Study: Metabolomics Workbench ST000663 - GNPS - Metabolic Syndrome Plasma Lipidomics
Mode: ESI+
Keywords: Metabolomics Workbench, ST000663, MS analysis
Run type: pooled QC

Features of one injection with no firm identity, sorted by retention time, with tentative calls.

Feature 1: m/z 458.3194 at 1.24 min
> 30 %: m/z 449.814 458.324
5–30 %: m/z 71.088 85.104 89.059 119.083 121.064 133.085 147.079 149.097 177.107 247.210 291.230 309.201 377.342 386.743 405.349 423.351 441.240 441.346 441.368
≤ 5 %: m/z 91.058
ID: Small ions: 149.097 C10H13O+, 89.059 C4H9O2+.

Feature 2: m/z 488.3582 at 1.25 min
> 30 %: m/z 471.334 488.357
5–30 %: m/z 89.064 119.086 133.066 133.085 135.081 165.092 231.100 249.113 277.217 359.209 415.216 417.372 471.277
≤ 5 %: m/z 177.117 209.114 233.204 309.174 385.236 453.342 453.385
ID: Best ion formula, uncertain: C26H50NO7+. A better scan would help confirm this.

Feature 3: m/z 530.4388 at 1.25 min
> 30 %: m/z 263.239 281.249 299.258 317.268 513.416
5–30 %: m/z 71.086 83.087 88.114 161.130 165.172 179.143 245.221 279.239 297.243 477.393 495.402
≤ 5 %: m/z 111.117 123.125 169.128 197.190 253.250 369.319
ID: Likely formula C30H56O6 ([M+NH4]+, ion C30H60NO6+). Confidence 0.84.
Annotated peaks: 513.416: C30H57O6+; 495.402: C30H55O5+; 477.393: C30H53O4+; 317.268: C18H37O4+; 299.258: C18H35O3+; 297.243: C18H33O3+; 281.249: C18H33O2+; 179.143: C12H19O+; 111.117: C8H15+; 71.086: C5H11+

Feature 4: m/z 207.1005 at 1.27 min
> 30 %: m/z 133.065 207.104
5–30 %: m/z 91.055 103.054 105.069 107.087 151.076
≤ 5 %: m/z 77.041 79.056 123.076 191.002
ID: Ranked ion formulas (unconfirmed): C12H15O3+ (score 0.78, explains 56%). Assuming C12H15O3+: fragments: 151.076 C9H11O2+, 133.065 C9H9O+, 103.054 C8H7+, 91.055 C7H7+.

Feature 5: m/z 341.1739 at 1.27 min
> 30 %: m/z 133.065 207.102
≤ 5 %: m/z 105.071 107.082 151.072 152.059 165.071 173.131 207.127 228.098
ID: Likely formula C21H24O4 ([M+H]+, ion C21H25O4+). Confidence 0.75.
Possible structures for C21H24O4 [M+H]+ (probability): Bisphenol A diglycidyl ether, CC(C)(c1ccc(OCC2CO2)cc1)c1ccc(OCC2CO2)cc1 (0.16); none of these (0.84)
Annotated peaks: 207.102: C12H15O3+; 165.071: C13H9+; 133.065: C9H9O+; 105.071: C8H9+

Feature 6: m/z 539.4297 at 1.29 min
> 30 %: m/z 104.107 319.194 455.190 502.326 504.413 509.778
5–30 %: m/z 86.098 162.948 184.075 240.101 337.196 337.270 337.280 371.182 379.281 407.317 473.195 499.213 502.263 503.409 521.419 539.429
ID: Losses from the precursor: H2O to 521.419. Small ions: 104.107 C5H14NO+.

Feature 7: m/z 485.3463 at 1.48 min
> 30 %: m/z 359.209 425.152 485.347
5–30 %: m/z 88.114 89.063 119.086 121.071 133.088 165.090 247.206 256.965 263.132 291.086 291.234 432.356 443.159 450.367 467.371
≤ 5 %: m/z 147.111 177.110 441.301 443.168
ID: Best ion formula, uncertain: C27H49O7+.

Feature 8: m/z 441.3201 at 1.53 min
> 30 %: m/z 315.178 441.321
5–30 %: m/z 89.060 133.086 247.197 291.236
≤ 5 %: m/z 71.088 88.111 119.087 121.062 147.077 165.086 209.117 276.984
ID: Likely formula C25H44O6 ([M+H]+, ion C25H45O6+). A better scan would help confirm this. Confidence 0.91.
Possible structures for C25H44O6 [M+H]+ (probability): CCCCCCC(C)(C)c1ccc(OCCOCCOCCOCCOCCO)cc1 (0.30); CCCCCCCCCc1ccc(OCCOCCOCCOCCOCCO)cc1 (0.30); none of these (0.40)
Annotated peaks: 441.321: C25H45O6+ precursor; 315.178: C16H27O6+; 209.117: C12H17O3+
